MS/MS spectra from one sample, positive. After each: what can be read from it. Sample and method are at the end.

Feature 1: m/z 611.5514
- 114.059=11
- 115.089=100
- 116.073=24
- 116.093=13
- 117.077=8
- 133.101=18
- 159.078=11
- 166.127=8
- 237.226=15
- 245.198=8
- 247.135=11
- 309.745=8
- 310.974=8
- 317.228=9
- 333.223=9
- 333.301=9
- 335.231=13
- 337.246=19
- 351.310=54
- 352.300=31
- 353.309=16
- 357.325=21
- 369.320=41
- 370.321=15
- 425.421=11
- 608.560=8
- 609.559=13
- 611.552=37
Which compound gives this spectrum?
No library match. No confident formula. Fragments with one fitting formula: 115.089 C5H11N2O+. Elutes at 775 s.

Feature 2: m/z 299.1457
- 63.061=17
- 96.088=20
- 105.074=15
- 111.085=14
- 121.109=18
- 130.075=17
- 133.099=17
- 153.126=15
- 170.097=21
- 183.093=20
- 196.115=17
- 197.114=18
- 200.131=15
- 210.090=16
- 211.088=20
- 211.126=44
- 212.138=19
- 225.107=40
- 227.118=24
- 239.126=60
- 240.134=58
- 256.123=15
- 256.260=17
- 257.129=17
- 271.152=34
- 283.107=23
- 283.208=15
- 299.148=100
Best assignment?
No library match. No confident formula. Losses from the precursor: CO to 271.152, C2H4O2 to 239.126. Elutes at 792 s.

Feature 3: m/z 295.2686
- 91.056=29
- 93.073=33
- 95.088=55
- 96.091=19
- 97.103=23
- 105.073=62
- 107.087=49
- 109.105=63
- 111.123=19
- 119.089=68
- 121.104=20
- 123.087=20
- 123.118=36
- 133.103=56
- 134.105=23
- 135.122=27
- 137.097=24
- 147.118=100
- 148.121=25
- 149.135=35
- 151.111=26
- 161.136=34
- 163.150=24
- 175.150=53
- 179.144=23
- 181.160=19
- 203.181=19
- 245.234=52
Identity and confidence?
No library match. No confident formula. Elutes at 794 s.

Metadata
Source: Homo sapiens
MS platform: maXis
Study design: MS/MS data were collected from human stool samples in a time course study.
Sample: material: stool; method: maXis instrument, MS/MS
Title: Human Stool Study from Human Stool
Tags: Human, Time Course, Stool
